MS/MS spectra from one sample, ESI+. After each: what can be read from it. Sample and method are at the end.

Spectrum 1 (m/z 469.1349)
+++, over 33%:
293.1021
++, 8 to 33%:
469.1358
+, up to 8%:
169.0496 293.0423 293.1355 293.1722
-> Ion C21H25O12+, likely [M+H]+ of C21H24O12; structure open. Estimated probability 0.73. CE 15.
Annotated peaks: 293.1021 = C15H17O6+ | 469.1358 = C21H25O12+ (precursor)

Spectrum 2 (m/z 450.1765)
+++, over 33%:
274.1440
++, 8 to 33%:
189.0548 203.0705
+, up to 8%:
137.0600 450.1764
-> Ion formula probably C22H28NO9+. Estimated probability 0.68. CE 30.
Annotated peaks: 189.0548 = C11H9O3+ | 203.0705 = C12H11O3+ | 274.1440 = C16H20NO3+ | 450.1764 = C22H28NO9+ (precursor)

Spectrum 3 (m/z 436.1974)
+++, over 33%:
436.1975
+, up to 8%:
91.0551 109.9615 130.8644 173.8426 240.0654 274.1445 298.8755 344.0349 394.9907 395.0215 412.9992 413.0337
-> Ion formula C22H30NO8+; adduct and structure open. This scan alone may not settle the call. CE 10.

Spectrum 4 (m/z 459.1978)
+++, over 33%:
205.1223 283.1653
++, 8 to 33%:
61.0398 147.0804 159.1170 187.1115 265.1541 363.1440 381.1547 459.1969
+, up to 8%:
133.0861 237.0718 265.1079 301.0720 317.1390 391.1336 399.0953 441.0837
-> Ion formula probably C20H31N2O10+. This scan alone may not settle the call. Estimated probability 0.70. CE 10.
Annotated peaks: 147.0804 = C10H11O+ | 159.1170 = C12H15+ | 187.1115 = C13H15O+ | 205.1223 = C13H17O2+ | 237.0718 = C7H13N2O7+ | 265.1541 = C14H21N2O3+ | 283.1653 = C14H23N2O4+ | 317.1390 = C18H21O5+ | 363.1440 = C19H23O7+ | 381.1547 = C19H25O8+ | 459.1969 = C20H31N2O10+ (precursor)

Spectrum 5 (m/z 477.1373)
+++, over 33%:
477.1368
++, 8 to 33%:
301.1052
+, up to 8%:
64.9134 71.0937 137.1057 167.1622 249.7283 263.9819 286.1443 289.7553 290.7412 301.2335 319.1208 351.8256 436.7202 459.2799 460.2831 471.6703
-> Ion formula C21H26NaO11+; adduct and structure open. This scan alone may not settle the call. Estimated probability 0.90. CE 10.
Annotated peaks: 301.1052 = C15H18NaO5+ | 477.1368 = C21H26NaO11+ (precursor)

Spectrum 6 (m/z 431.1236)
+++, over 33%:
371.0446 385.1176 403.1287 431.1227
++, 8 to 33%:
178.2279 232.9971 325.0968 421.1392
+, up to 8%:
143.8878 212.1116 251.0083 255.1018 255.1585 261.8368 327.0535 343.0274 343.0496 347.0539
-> Neutral losses: CO to 403.1287, CH2O2 to 385.1176. CE 15.

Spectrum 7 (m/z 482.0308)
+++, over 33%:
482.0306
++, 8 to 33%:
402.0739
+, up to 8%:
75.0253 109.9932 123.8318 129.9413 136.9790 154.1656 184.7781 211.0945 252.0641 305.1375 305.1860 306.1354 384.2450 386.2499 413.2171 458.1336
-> Ion C16H15F3N3O7S2+, likely [M+H]+ of C16H14F3N3O7S2; structure open. Class: Benzimidazoles. This scan alone may not settle the call. Estimated probability 0.92. CE 15.
Candidates for C16H14F3N3O7S2 [M+H]+, with the chance of each: Cc1c(OCC(F)(F)F)ccnc1CS(=O)(=O)c1nc2ccc(OS(=O)(=O)O)cc2[nH]1 (in silico), p=0.08 | Cc1c(OCC(F)(F)F)ccnc1CS(=O)(=O)c1nc2c(OS(=O)(=O)O)cccc2[nH]1 (in silico), p=0.03 | other, p=0.89
Annotated peaks: 129.9413 = C3NOS2+ | 402.0739 = C16H15F3N3O4S+ | 482.0306 = C16H15F3N3O7S2+ (precursor)

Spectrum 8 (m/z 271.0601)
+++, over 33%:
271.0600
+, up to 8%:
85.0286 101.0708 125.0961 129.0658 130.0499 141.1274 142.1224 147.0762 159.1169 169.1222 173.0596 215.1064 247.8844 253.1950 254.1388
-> By mass alone: 147.0762 C5H11N2O3+, 130.0499 C5H8NO3+, 129.0658 C5H9N2O2+, 101.0708 C4H9N2O+, 85.0286 C4H5O2+. CE 20.

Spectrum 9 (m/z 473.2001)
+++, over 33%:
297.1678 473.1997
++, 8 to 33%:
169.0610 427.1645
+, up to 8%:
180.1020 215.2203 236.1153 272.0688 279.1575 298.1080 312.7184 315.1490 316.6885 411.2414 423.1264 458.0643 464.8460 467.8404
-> Neutral losses: C6H8O6 to 297.1678. By mass alone: 169.0610 C7H9N2O3+. CE 20.

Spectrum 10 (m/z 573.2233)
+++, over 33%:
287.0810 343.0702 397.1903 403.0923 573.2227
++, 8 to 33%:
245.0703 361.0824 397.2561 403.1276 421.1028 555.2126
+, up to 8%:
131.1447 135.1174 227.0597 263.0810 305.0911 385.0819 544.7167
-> Neutral losses: H2O to 555.2126, C6H8O6 to 397.1903. By mass alone: 135.1174 C10H15+. CE 20.

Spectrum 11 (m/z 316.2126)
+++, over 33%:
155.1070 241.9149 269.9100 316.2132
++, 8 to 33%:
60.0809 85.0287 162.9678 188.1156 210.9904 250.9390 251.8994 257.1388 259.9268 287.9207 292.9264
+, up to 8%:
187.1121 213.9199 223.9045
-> Ion formula C16H30NO5+; adduct and structure open. This scan alone may not settle the call. Some main peaks are unassigned, so the spectrum may be mixed. CE 25.

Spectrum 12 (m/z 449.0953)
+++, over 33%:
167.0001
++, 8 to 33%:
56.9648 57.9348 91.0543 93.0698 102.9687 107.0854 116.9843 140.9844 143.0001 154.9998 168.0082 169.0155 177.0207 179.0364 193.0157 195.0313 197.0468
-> By mass alone: 107.0854 C8H11+, 93.0698 C7H9+, 91.0543 C7H7+. CE 80.

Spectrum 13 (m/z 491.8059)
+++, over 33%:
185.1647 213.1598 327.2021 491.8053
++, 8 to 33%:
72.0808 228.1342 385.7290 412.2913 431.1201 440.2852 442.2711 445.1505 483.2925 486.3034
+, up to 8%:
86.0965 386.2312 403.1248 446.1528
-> By mass alone: 86.0965 C5H12N+, 72.0808 C4H10N+. CE 15.

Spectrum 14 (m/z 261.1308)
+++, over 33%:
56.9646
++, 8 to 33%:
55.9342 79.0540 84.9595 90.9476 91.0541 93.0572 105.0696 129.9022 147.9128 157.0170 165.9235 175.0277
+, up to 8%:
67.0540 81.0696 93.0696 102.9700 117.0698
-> By mass alone: 117.0698 C9H9+, 105.0696 C8H9+, 93.0696 C7H9+, 91.0541 C7H7+, 81.0696 C6H9+, 79.0540 C6H7+, 67.0540 C5H7+. CE 50.

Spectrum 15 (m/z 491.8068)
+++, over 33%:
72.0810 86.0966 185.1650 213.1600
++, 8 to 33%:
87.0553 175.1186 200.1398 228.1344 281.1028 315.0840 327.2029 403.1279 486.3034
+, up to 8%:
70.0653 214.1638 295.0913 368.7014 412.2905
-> By mass alone: 87.0553 C3H7N2O+, 86.0966 C5H12N+, 72.0810 C4H10N+, 70.0653 C4H8N+. CE 30.

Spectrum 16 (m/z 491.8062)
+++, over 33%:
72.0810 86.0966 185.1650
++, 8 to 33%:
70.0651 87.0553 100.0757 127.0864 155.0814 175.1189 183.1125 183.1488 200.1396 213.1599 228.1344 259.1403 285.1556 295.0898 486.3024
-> By mass alone: 155.0814 C7H11N2O2+, 127.0864 C6H11N2O+, 100.0757 C5H10NO+, 87.0553 C3H7N2O+, 86.0966 C5H12N+, 72.0810 C4H10N+, 70.0651 C4H8N+. CE 40.

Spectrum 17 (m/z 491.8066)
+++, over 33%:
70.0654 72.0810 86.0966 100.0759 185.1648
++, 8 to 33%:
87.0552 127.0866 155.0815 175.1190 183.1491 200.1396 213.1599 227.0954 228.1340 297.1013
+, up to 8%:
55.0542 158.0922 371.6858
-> By mass alone: 158.0922 C6H12N3O2+, 155.0815 C7H11N2O2+, 127.0866 C6H11N2O+, 100.0759 C5H10NO+, 87.0552 C3H7N2O+, 86.0966 C5H12N+, 72.0810 C4H10N+, 70.0654 C4H8N+, 55.0542 C4H7+. CE 50.

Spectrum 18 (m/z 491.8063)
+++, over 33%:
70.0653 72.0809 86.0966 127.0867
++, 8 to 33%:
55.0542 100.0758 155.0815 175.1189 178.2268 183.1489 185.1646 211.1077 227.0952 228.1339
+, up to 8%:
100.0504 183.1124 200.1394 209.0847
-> By mass alone: 155.0815 C7H11N2O2+, 127.0867 C6H11N2O+, 100.0758 C5H10NO+, 100.0504 C3H6N3O+, 86.0966 C5H12N+, 72.0809 C4H10N+, 70.0653 C4H8N+, 55.0542 C4H7+. CE 60.

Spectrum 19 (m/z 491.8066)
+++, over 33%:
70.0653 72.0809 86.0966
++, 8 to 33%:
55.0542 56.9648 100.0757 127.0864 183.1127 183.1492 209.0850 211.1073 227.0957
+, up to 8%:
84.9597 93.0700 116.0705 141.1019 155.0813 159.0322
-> By mass alone: 155.0813 C7H11N2O2+, 127.0864 C6H11N2O+, 116.0705 C5H10NO2+, 100.0757 C5H10NO+, 93.0700 C7H9+, 86.0966 C5H12N+, 72.0809 C4H10N+, 70.0653 C4H8N+, 55.0542 C4H7+. CE 80.

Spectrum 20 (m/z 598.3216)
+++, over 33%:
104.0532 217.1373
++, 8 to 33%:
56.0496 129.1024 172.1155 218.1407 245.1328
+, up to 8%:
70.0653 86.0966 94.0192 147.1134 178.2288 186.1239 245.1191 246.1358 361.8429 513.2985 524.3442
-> By mass alone: 129.1024 C6H13N2O+, 86.0966 C5H12N+, 56.0496 C3H6N+. CE 25.

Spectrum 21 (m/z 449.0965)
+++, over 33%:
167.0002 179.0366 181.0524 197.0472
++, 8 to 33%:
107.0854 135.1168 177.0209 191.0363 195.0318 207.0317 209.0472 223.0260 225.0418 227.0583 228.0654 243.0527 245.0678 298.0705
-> By mass alone: 135.1168 C10H15+, 107.0854 C8H11+. CE 50.

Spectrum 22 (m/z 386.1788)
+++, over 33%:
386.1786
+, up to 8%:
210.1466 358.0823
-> Ion C16H29NNaO8+, likely [M+Na]+ of C16H29NO8; structure open. This scan alone may not settle the call. Estimated probability 0.92. CE 10.
Annotated peaks: 210.1466 = C10H21NNaO2+ | 386.1786 = C16H29NNaO8+ (precursor)

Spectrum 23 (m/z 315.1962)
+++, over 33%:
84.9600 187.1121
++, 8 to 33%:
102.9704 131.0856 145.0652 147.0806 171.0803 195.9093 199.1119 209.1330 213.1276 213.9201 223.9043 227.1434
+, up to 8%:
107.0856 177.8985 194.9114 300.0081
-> Tentatively CC(C)c1ccc2c(c1)C(=O)CC1C(C)(C(=O)O)CCCC21C or a related isomer (C20H26O3, [M+H]+). Estimated probability 0.57. CE 40.
Candidates for C20H26O3 [M+H]+, with the chance of each: CC(C)c1ccc2c(c1)C(=O)CC1C(C)(C(=O)O)CCCC21C, p=0.43 | other, p=0.57
Annotated peaks: 107.0856 = C8H11+ | 131.0856 = C10H11+ | 145.0652 = C10H9O+ | 147.0806 = C10H11O+ | 171.0803 = C12H11O+ | 187.1121 = C13H15O+ | 199.1119 = C14H15O+ | 209.1330 = C16H17+ | 213.1276 = C15H17O+ | 227.1434 = C16H19O+

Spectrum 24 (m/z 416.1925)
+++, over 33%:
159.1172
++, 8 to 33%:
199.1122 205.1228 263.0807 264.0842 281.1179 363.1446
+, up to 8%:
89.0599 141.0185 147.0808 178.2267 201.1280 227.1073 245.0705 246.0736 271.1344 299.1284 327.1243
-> Ion C19H30NO9+, likely [M+NH4]+ of C19H26O9; structure open. This scan alone may not settle the call. Estimated probability 0.91. CE 30.
Annotated peaks: 141.0185 = C6H5O4+ | 147.0808 = C10H11O+ | 159.1172 = C12H15+ | 199.1122 = C14H15O+ | 201.1280 = C14H17O+ | 205.1228 = C13H17O2+ | 227.1073 = C15H15O2+ | 281.1179 = C18H17O3+ | 299.1284 = C18H19O4+ | 363.1446 = C19H23O7+

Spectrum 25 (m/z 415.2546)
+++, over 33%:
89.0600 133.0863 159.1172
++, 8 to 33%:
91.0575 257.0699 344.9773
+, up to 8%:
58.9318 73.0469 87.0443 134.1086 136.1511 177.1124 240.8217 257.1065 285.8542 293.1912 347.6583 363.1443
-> [M+H]+ of C18H38O10, probably Nonaethylene glycol, OCCOCCOCCOCCOCCOCCOCCOCCOCCO. Estimated probability 0.83. CE 30.
Candidates for C18H38O10 [M+H]+, with the chance of each: Nonaethylene glycol, OCCOCCOCCOCCOCCOCCOCCOCCOCCO, p=0.83 | other, p=0.17
Annotated peaks: 87.0443 = C4H7O2+ | 89.0600 = C4H9O2+ from *CCOCCO | 133.0863 = C6H13O3+ from *CCOCCOCCO | 159.1172 = C12H15+ | 177.1124 = C8H17O4+ from *CCOCCOCCOCCO

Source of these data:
Organism listed for the study: Homo sapiens
Data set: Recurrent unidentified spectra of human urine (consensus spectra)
